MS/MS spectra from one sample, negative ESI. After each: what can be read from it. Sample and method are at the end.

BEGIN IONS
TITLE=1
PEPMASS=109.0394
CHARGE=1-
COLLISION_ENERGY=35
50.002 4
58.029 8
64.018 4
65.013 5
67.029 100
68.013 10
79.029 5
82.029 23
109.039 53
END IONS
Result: Neutral losses: HCN to 82.029, C2H2O to 67.029. No formula scored well. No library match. Observed at 1115 s.

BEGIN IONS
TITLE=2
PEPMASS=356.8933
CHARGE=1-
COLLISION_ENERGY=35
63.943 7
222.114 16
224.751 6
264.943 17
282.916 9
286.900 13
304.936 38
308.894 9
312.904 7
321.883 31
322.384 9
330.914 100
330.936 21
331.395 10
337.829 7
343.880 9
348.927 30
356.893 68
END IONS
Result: Likely inorganic or metal-containing ion. Observed at 1118 s.

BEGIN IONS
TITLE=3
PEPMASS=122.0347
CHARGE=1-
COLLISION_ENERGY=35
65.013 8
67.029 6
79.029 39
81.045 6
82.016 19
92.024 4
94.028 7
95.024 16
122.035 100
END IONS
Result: Neutral losses: HCN to 95.024, CH2O to 92.024, HNCO to 79.029. No formula scored well. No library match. Observed at 1121 s.

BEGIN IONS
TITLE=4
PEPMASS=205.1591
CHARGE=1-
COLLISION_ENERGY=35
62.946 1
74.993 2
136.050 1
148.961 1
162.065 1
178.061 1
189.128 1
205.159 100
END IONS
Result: Best ion formula, uncertain: C14H21O-. A better scan would help confirm this. Observed at 1121 s.

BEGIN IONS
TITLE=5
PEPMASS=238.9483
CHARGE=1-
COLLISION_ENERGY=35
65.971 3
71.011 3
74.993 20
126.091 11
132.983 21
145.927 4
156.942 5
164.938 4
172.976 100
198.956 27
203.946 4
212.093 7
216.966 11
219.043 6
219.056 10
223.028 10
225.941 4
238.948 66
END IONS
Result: Likely inorganic or metal-containing ion. Observed at 1122 s.

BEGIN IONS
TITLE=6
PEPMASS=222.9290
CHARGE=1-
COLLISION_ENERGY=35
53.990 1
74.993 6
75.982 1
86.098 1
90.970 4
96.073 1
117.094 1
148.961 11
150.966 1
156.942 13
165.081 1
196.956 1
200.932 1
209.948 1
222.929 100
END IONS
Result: Likely inorganic or metal-containing ion. Observed at 1127 s.

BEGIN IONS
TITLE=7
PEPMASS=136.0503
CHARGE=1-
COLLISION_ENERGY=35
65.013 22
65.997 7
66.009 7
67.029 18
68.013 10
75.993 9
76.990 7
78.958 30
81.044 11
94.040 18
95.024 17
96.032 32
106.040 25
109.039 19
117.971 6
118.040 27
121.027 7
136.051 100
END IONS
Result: Neutral losses: H2O to 118.040, HCN to 109.039, CH2O to 106.040, C2H2O to 94.040. No formula scored well. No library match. Observed at 1128 s.

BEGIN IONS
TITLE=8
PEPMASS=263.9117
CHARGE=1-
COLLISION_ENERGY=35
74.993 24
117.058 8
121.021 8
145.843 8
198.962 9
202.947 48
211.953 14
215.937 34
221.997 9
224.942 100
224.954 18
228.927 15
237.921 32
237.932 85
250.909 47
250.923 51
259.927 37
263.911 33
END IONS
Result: Likely inorganic or metal-containing ion. Observed at 1128 s.

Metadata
Mass spectrometer: Q Exactive
Run type: pooled QC
Method: HILIC negative mode DDA
Sample: chromatography: HILIC; SeQuant ZIC- pHILIC (150 x 2.1mm,5um); material: Marine particulate matter
Title: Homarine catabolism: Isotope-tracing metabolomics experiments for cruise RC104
